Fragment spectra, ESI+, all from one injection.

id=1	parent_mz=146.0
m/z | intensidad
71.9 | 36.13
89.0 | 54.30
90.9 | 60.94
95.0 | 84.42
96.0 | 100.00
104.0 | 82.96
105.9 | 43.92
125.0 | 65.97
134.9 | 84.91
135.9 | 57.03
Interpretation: Reads as inorganic or metal-containing ion. A better scan would help confirm this. (p = 0.69). It comes off at 152 s.

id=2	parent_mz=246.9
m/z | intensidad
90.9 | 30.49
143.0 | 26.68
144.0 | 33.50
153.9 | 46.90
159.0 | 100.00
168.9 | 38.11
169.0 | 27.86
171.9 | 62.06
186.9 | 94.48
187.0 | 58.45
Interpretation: Reads as inorganic or metal-containing ion. A better scan would help confirm this. (p = 0.61). It comes off at 160 s.

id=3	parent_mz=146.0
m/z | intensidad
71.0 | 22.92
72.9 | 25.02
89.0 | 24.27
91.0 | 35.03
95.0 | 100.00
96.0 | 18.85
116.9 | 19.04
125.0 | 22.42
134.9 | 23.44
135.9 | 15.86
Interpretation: Reads as inorganic or metal-containing ion. A better scan would help confirm this. (p = 0.68). It comes off at 168 s.

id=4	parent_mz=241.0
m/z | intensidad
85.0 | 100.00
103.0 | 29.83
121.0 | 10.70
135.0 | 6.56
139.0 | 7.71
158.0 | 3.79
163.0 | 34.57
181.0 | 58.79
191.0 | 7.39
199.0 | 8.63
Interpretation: Reads as inorganic or metal-containing ion. (p = 0.80). It comes off at 169 s.

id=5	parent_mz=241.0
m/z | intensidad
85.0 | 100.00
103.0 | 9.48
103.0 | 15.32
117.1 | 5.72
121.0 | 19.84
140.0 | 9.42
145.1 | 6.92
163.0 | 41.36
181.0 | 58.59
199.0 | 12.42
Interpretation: Reads as inorganic or metal-containing ion. (p = 0.80). It comes off at 170 s.

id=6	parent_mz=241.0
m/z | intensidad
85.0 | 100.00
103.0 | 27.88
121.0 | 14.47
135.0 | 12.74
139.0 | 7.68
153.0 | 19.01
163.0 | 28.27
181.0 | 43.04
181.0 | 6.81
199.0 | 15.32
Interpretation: Reads as inorganic or metal-containing ion. (p = 0.80). It comes off at 171 s.

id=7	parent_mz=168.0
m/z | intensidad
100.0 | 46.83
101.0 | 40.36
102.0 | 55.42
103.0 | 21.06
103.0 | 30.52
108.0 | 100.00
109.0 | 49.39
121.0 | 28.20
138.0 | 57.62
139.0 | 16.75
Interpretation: Likely magnesium adduct ion: MgC5H8N2OS+. (p = 0.67). It comes off at 173 s.

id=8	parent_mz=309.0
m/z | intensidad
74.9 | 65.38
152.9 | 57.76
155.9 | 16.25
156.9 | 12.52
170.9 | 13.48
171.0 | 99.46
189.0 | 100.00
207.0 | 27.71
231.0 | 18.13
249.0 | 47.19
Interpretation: Reads as inorganic or metal-containing ion. (p = 0.80). It comes off at 176 s.

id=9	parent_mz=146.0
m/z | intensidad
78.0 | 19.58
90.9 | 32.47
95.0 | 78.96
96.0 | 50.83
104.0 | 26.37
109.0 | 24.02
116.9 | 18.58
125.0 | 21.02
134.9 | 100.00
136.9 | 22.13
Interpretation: Reads as inorganic or metal-containing ion. (p = 0.80). It comes off at 183 s.

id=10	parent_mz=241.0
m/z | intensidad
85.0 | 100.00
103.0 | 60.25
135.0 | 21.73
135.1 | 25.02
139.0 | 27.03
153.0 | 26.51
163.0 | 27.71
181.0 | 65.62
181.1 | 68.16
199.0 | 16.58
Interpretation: Reads as inorganic or metal-containing ion. A better scan would help confirm this. (p = 0.71). It comes off at 184 s.

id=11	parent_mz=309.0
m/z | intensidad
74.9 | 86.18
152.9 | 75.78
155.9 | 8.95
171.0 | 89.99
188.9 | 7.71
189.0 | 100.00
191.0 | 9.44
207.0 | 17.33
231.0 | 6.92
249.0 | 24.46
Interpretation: Reads as inorganic or metal-containing ion. (p = 0.80). It comes off at 196 s.

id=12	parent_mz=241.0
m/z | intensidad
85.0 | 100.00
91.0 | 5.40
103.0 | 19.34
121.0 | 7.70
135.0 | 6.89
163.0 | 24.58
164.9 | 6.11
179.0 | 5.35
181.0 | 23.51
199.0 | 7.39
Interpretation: Reads as inorganic or metal-containing ion. (p = 0.80). It comes off at 198 s.

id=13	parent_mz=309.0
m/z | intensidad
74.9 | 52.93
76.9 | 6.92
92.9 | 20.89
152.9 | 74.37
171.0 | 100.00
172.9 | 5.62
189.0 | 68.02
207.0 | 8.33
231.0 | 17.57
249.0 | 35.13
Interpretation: Reads as inorganic or metal-containing ion. (p = 0.80). It comes off at 198 s.

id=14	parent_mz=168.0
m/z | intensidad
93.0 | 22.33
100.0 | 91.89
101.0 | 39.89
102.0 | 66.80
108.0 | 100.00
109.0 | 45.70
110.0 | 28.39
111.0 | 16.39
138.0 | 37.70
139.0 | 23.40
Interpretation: Likely magnesium adduct ion: MgC5H8N2OS+. (p = 0.67). It comes off at 200 s.

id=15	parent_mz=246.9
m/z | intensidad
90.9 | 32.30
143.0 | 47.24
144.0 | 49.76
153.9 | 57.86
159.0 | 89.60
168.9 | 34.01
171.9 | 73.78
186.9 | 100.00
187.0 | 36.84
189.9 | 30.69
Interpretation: Reads as inorganic or metal-containing ion. A better scan would help confirm this. (p = 0.56). It comes off at 202 s.

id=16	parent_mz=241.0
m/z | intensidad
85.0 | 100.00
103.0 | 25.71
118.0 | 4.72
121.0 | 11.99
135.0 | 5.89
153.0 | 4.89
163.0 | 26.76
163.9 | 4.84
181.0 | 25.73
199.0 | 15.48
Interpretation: Reads as inorganic or metal-containing ion. (p = 0.80). It comes off at 202 s.

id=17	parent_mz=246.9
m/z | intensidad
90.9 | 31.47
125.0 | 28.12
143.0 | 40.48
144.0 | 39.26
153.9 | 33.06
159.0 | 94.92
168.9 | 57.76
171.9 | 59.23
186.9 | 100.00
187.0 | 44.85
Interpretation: Reads as inorganic or metal-containing ion. A better scan would help confirm this. (p = 0.57). It comes off at 205 s.

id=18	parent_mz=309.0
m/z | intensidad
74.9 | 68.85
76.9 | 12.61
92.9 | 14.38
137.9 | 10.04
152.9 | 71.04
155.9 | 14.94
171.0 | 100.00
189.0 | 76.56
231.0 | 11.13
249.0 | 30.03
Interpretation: Reads as inorganic or metal-containing ion. (p = 0.80). It comes off at 210 s.

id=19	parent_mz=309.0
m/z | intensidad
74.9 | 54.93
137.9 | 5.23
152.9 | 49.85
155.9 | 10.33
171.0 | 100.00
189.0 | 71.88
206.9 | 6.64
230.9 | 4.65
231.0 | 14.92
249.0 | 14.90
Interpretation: Reads as inorganic or metal-containing ion. (p = 0.80). It comes off at 215 s.

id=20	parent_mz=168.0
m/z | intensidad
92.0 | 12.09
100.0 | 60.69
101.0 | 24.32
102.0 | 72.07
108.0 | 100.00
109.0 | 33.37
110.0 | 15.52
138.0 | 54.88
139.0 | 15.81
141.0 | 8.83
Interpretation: Likely magnesium adduct ion: MgC5H8N2OS+. (p = 0.67). It comes off at 215 s.

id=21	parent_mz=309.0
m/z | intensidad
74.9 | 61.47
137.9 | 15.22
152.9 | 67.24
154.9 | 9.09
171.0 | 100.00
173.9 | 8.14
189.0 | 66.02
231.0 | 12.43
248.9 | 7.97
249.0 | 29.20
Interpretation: Reads as inorganic or metal-containing ion. (p = 0.80). It comes off at 217 s.

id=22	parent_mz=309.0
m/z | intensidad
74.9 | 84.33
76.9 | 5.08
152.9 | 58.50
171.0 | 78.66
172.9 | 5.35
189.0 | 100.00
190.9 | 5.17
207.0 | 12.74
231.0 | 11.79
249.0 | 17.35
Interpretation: Reads as inorganic or metal-containing ion. (p = 0.80). It comes off at 218 s.

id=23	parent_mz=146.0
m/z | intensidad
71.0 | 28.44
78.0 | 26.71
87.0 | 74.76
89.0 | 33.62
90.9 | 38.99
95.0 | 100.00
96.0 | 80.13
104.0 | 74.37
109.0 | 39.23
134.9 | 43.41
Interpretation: Reads as inorganic or metal-containing ion. A better scan would help confirm this. (p = 0.69). It comes off at 227 s.

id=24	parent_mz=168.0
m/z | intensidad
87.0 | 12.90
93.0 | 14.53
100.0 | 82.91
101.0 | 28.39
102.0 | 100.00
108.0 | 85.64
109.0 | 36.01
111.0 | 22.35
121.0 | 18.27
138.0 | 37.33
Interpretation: Likely magnesium adduct ion: MgC5H8N2OS+. (p = 0.67). It comes off at 228 s.

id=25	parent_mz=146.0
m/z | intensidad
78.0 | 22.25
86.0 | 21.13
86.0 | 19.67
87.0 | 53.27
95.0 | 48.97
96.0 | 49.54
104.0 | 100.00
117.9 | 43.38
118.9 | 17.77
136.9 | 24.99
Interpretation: Reads as inorganic or metal-containing ion. A better scan would help confirm this. (p = 0.69). It comes off at 229 s.

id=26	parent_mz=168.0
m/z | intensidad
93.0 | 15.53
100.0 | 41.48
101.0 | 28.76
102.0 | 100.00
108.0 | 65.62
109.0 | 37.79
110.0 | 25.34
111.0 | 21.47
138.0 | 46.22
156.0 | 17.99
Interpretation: Likely magnesium adduct ion: MgC5H8N2OS+. (p = 0.67). It comes off at 230 s.

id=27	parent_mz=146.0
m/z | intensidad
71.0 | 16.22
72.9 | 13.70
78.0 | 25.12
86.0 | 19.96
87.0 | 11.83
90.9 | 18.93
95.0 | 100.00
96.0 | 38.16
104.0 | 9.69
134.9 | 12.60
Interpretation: Reads as inorganic or metal-containing ion. A better scan would help confirm this. (p = 0.69). It comes off at 230 s.

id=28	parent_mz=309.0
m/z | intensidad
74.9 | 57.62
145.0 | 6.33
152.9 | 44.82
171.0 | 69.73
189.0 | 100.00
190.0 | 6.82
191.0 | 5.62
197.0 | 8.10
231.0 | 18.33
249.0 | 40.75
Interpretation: Reads as inorganic or metal-containing ion. (p = 0.80). It comes off at 231 s.

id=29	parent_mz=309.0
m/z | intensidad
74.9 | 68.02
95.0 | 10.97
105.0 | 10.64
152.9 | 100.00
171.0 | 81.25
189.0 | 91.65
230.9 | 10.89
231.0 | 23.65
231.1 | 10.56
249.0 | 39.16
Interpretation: Reads as inorganic or metal-containing ion. (p = 0.80). It comes off at 234 s.

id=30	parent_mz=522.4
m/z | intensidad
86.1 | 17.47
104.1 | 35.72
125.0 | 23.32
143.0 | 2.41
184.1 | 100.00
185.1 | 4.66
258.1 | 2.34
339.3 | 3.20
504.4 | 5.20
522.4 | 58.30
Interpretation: Tentative composition C26H53NO7P+. Class: Glycerophospholipids. A better scan would help confirm this. (p = 0.87). It comes off at 237 s.

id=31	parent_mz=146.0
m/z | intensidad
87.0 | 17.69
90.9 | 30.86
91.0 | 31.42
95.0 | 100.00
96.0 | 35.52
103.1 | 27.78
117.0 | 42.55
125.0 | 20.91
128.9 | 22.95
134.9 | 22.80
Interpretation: Reads as inorganic or metal-containing ion. A better scan would help confirm this. (p = 0.63). It comes off at 242 s.

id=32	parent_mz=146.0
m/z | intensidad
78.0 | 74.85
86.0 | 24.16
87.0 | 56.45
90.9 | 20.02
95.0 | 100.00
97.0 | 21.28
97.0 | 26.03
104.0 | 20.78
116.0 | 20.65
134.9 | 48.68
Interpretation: Reads as inorganic or metal-containing ion. A better scan would help confirm this. (p = 0.69). It comes off at 243 s.

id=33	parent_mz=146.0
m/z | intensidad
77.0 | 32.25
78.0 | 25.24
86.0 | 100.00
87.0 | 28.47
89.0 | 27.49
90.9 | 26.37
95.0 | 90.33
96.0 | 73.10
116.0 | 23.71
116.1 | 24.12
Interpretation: Reads as inorganic or metal-containing ion. A better scan would help confirm this. (p = 0.65). It comes off at 245 s.

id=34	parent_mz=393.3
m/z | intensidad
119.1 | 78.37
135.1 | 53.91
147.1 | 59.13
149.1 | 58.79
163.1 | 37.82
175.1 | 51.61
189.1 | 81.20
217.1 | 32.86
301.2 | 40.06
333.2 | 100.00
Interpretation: Tentative composition C23H37O5+. (p = 0.83). It comes off at 255 s.
Possible structures for C23H36O5 [M+H]+ (probability): 7% COC(=O)CC(C)CCC1=C(C)C(=O)C(OC(C)=O)C2C(C)(C)CCCC12C; 4% CC(=O)OC1C(=O)C(C)=C(CCCC(C)CC(=O)O)C2(C)CCCC(C)(C)C12 (in silico); 89% not listed

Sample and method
Instrument: Maxis II HD Bruker q-TOF
Sample: run type: standard
Dataset: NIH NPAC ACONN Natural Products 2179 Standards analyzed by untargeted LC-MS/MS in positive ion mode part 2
